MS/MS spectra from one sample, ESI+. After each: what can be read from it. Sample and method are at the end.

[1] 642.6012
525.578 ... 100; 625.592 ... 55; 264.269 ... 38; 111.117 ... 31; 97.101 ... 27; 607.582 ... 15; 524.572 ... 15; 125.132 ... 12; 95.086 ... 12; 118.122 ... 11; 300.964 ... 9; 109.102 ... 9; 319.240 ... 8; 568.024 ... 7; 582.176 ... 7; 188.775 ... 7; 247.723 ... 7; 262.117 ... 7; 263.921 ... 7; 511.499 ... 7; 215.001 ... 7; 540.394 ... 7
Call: Ion formula probably C39H80NO5+. It comes off at 67.2 min.

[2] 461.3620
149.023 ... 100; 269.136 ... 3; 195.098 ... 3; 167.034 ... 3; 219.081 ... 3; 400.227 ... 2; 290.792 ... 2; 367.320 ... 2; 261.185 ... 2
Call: Ion formula probably C29H49O4+. Likely class: Benzene and substituted derivatives. Confidence 0.84. It comes off at 67.4 min.
Ranked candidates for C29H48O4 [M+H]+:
- 1-O-decyl 2-O-undecyl benzene-1,2-dicarboxylate, CCCCCCCCCCCOC(=O)c1ccccc1C(=O)OCCCCCCCCCC: 0.11
- 1-O-decyl 2-O-(9-methyldecyl) benzene-1,2-dicarboxylate, CCCCCCCCCCOC(=O)c1ccccc1C(=O)OCCCCCCCCC(C)C: 0.05
- none of these: 0.84
Fragment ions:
- 149.023 C8H5O3+

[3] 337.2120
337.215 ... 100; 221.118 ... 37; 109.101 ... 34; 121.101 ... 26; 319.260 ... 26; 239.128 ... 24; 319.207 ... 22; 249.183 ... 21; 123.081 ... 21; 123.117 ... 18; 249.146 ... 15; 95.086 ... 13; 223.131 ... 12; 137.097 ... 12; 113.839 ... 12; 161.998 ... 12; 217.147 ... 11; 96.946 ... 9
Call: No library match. Ranked ion formulas (unconfirmed): C18H29N2O4+ (52% of fragment height). By mass alone: 123.117 C9H15+, 123.081 C8H11O+, 121.101 C9H13+, 109.101 C8H13+, 95.086 C7H11+. It comes off at 67.4 min.

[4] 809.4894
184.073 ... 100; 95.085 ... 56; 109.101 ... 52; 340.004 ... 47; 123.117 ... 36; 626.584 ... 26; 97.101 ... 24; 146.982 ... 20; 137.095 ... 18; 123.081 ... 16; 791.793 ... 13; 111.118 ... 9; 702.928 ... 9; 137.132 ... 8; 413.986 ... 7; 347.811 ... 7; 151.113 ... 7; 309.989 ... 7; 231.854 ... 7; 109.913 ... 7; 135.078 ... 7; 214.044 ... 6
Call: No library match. No formula scored well. By mass alone: 137.132 C10H17+, 123.117 C9H15+, 123.081 C8H11O+, 109.101 C8H13+, 97.101 C7H13+, 95.085 C7H11+. It comes off at 67.5 min.

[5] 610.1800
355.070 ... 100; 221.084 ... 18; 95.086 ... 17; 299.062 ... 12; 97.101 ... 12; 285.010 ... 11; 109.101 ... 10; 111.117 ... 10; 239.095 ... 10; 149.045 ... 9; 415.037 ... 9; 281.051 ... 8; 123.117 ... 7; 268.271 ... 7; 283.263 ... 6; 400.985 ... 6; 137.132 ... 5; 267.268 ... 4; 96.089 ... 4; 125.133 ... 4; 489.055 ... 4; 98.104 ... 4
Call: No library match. No formula scored well. By mass alone: 123.117 C9H15+, 111.117 C8H15+, 109.101 C8H13+, 97.101 C7H13+, 95.086 C7H11+. It comes off at 67.5 min.

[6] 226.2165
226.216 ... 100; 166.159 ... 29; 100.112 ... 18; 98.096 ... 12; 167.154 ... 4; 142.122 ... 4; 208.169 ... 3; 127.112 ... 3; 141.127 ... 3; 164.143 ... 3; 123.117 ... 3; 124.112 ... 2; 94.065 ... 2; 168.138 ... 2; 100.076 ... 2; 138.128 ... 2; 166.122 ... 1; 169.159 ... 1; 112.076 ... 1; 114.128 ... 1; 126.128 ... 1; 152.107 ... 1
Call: Likely formula C14H27NO ([M+H]+, ion C14H28NO+). Confidence 0.85. It comes off at 67.6 min.
Fragment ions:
- 226.216 precursor
- 169.159 C11H21O+ loss of C3H7N
- 168.138 C10H18NO+ loss of C4H10
- 166.159 C11H20N+ loss of C3H8O
- 164.143 C11H18N+ loss of C3H10O
- 142.122 C8H16NO+ loss of C6H12
- 141.127 C9H17O+ loss of C5H11N
- 138.128 C9H16N+ loss of C5H12O
- 127.112 C8H15O+ loss of C6H13N
- 126.128 C8H16N+
- 124.112 C8H14N+
- 123.117 C9H15+
- 114.128 C7H16N+
- 112.076 C6H10NO+
- 100.112 C6H14N+
- 100.076 C5H10NO+
- 98.096 C6H12N+
- 94.065 C6H8N+

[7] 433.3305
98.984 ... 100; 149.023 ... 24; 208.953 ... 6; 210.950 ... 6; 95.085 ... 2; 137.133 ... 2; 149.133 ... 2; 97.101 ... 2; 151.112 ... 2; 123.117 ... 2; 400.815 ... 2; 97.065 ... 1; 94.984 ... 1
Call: Ion formula probably C27H45O4+. This scan alone may not settle the call. Some main peaks are unassigned, so the spectrum may be mixed. It comes off at 67.8 min.

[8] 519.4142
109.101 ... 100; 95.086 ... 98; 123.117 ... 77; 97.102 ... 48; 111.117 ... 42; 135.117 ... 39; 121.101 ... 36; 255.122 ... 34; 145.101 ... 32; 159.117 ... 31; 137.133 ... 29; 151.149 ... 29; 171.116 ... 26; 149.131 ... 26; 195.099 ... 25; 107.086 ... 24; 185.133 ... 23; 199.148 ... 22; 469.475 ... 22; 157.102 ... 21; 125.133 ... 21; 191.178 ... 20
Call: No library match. No formula scored well. By mass alone: 171.116 C13H15+, 159.117 C12H15+, 157.102 C12H13+, 151.149 C11H19+, 145.101 C11H13+, 137.133 C10H17+, 135.117 C10H15+, 125.133 C9H17+, 123.117 C9H15+, 121.101 C9H13+, 111.117 C8H15+, 109.101 C8H13+, 107.086 C8H11+, 97.102 C7H13+, 95.086 C7H11+. It comes off at 67.9 min.

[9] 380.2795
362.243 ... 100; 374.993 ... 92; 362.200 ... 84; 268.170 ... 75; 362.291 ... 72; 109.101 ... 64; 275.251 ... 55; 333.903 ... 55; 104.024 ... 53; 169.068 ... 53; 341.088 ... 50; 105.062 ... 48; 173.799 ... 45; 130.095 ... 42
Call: Ion formula probably C22H38NO4+. It comes off at 67.9 min.

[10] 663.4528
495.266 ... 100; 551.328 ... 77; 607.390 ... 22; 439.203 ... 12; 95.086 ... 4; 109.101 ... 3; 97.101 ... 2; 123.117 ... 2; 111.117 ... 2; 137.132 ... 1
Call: [M+H]+ of C42H63O4P, probably Tris(2,4-di-tert-butylphenyl)phosphate, CC(C)(C)c1ccc(OP(=O)(Oc2ccc(C(C)(C)C)cc2C(C)(C)C)Oc2ccc(C(C)(C)C)cc2C(C)(C)C)c(C(C)(C)C)c1. Confidence 0.80. It comes off at 68.0 min.
Ranked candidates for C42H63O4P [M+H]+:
- Tris(2,4-di-tert-butylphenyl)phosphate, CC(C)(C)c1ccc(OP(=O)(Oc2ccc(C(C)(C)C)cc2C(C)(C)C)Oc2ccc(C(C)(C)C)cc2C(C)(C)C)c(C(C)(C)C)c1: 0.80
- tris(3,5-ditert-butylphenyl) phosphate, CC(C)(C)c1cc(OP(=O)(Oc2cc(C(C)(C)C)cc(C(C)(C)C)c2)Oc2cc(C(C)(C)C)cc(C(C)(C)C)c2)cc(C(C)(C)C)c1: 0.04
- none of these: 0.16
Fragment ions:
- 607.390 C38H56O4P+ loss of C4H8
- 551.328 C34H48O4P+
- 495.266 C30H40O4P+
- 439.203 C26H32O4P+
- 95.086 C7H11+

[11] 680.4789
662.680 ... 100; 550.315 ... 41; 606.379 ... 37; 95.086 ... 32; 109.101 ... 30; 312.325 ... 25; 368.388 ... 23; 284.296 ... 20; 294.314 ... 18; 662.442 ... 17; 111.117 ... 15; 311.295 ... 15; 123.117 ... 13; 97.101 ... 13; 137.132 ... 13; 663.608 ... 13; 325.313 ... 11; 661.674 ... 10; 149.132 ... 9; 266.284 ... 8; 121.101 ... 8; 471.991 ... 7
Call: Ion formula probably C42H67NO4P+. This ion alone may not settle the call. It comes off at 68.0 min.

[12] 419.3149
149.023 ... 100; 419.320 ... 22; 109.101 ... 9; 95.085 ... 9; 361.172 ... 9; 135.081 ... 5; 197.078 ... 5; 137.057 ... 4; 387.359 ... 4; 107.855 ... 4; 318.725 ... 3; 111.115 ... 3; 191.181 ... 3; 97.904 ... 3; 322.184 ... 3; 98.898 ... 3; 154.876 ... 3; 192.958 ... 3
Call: Tentatively Diisononyl phthalate, CC(C)CCCCCCOC(=O)c1ccccc1C(=O)OCCCCCCC(C)C or a related isomer (C26H42O4, [M+H]+). Likely class: Benzene and substituted derivatives. Confidence 0.60. It comes off at 68.2 min.
Ranked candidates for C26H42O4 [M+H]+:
- Diisononyl phthalate, CC(C)CCCCCCOC(=O)c1ccccc1C(=O)OCCCCCCC(C)C: 0.60
- Octyl decyl phthalate, CCCCCCCCCCOC(=O)c1ccccc1C(=O)OCCCCCCCC: 0.03
- Dinonyl phthalate, CCCCCCCCCOC(=O)c1ccccc1C(=O)OCCCCCCCCC: 0.03
- none of these: 0.34
Fragment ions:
- 419.320 precursor
- 149.023 C8H5O3+
- 135.081 C9H11O+
- 109.101 C8H13+
- 95.085 C7H11+

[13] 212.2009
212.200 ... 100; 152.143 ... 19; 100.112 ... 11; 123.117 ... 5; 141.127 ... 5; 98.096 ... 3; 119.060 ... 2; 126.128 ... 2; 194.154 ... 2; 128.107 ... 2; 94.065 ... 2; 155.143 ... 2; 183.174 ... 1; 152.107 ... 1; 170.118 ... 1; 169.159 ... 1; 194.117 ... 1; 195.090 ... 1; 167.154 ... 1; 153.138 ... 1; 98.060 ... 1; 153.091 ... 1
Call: Likely formula C13H25NO ([M+H]+, ion C13H26NO+). Confidence 0.71. It comes off at 68.5 min.
Fragment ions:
- 212.200 precursor
- 183.174 C12H23O+ loss of CH3N
- 169.159 C11H21O+ loss of C2H5N
- 155.143 C10H19O+ loss of C3H7N
- 152.143 C10H18N+ loss of C3H8O
- 141.127 C9H17O+ loss of C4H9N
- 128.107 C7H14NO+ loss of C6H12
- 126.128 C8H16N+ loss of C5H10O
- 123.117 C9H15+ loss of C4H11NO
- 100.112 C6H14N+
- 98.096 C6H12N+
- 98.060 C5H8NO+
- 94.065 C6H8N+

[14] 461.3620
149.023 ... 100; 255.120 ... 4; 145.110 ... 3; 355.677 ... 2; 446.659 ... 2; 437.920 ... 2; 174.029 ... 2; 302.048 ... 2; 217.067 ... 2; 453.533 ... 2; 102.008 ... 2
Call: Ion formula probably C29H49O4+. Likely class: Benzene and substituted derivatives. Confidence 0.78. It comes off at 68.5 min.
Ranked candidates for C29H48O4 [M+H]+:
- 1-O-decyl 2-O-undecyl benzene-1,2-dicarboxylate, CCCCCCCCCCCOC(=O)c1ccccc1C(=O)OCCCCCCCCCC: 0.29
- 1-O-decyl 2-O-(9-methyldecyl) benzene-1,2-dicarboxylate, CCCCCCCCCCOC(=O)c1ccccc1C(=O)OCCCCCCCCC(C)C: 0.09
- 2-O-(8-methylnonyl) 1-O-undecyl benzene-1,2-dicarboxylate, CCCCCCCCCCCOC(=O)c1ccccc1C(=O)OCCCCCCCC(C)C: 0.06
- none of these: 0.56
Fragment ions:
- 149.023 C8H5O3+

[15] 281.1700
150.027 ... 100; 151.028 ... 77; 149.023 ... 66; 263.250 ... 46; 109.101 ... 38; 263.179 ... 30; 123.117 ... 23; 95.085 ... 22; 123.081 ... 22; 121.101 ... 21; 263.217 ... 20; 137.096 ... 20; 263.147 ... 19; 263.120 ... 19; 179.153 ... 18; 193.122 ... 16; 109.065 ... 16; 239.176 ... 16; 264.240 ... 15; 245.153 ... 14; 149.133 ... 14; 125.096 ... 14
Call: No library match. No formula scored well. By mass alone: 149.133 C11H17+, 123.117 C9H15+, 123.081 C8H11O+, 121.101 C9H13+, 109.101 C8H13+, 109.065 C7H9O+, 95.085 C7H11+. It comes off at 68.6 min.

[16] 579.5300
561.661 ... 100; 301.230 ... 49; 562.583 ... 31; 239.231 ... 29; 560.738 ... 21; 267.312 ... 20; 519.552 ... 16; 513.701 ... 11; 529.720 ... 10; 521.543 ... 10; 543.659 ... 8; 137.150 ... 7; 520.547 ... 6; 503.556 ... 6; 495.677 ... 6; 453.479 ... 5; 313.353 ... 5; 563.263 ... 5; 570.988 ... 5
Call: The ion is C37H71O4+. This scan alone may not settle the call. It comes off at 68.6 min.

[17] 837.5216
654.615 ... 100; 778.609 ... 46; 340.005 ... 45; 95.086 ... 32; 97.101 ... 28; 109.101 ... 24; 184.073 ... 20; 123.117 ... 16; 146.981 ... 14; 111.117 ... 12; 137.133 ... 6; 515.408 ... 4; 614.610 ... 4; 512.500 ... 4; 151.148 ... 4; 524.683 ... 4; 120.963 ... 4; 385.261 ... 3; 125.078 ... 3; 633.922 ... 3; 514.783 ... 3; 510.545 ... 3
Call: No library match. No formula scored well. By mass alone: 137.133 C10H17+, 123.117 C9H15+, 111.117 C8H15+, 109.101 C8H13+, 97.101 C7H13+, 95.086 C7H11+. It comes off at 68.7 min.

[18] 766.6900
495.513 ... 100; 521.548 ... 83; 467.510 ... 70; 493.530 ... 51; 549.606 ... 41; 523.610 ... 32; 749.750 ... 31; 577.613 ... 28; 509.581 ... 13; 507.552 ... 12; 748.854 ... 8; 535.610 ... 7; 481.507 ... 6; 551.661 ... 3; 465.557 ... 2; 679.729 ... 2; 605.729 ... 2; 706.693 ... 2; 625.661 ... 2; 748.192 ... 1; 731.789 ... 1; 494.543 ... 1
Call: The ion is C47H92NO6+. This scan alone may not settle the call. It comes off at 68.7 min.

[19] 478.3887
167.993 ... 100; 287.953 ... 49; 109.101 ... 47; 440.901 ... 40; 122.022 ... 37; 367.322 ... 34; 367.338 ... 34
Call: Ion formula probably C29H52NO4+. It comes off at 68.7 min.

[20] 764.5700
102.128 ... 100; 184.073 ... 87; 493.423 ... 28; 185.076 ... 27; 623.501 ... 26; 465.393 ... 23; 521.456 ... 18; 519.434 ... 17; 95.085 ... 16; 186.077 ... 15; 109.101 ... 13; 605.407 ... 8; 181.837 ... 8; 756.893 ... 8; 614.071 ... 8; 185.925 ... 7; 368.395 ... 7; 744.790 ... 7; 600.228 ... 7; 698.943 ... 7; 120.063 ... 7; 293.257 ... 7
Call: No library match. No formula scored well. By mass alone: 109.101 C8H13+, 102.128 C6H16N+, 95.085 C7H11+. It comes off at 68.8 min.

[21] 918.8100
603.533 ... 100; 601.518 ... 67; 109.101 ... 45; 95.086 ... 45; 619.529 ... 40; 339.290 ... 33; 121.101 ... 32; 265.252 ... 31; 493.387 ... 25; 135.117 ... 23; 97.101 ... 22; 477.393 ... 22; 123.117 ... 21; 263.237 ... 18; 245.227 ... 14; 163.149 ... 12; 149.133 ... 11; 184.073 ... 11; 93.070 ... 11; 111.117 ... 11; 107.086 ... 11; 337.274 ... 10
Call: Ion formula probably C57H108NO7+. It comes off at 68.9 min.
Fragment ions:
- 619.529 C39H71O5+
- 603.533 C39H71O4+
- 601.518 C39H69O4+
- 493.387 C30H53O5+
- 477.393 C30H53O4+
- 339.290 C21H39O3+
- 337.274 C21H37O3+
- 265.252 C18H33O+
- 263.237 C18H31O+
- 245.227 C18H29+
- 184.073 C9H12O4+•
- 163.149 C12H19+
- 149.133 C11H17+
- 135.117 C10H15+
- 123.117 C9H15+
- 121.101 C9H13+
- 111.117 C8H15+
- 109.101 C8H13+
- 107.086 C8H11+
- 97.101 C7H13+
- 95.086 C7H11+
- 93.070 C7H9+

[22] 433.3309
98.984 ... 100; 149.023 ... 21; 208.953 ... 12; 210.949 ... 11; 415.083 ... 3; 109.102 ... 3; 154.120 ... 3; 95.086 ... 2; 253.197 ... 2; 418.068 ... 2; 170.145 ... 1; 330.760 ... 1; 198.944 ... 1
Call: Ion formula probably C27H45O4+. This scan alone may not settle the call. Some main peaks are unassigned, so the spectrum may be mixed. It comes off at 68.9 min.

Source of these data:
Organism or sample type: Mus musculus; MERS coronavirus
Acquired on: LTQ Orbitrap Velos
Treatment: icMERS-CoV MA1 infection, 5x10^4 pfu
Strain: C57BL/6J-hDPP4
Method: lipidomics LC-MS/MS positive mode, LTQ Orbitrap Velos, HSS T3
Material: lung
Time: day 7
Dose: 5x10^4 pfu
Dataset: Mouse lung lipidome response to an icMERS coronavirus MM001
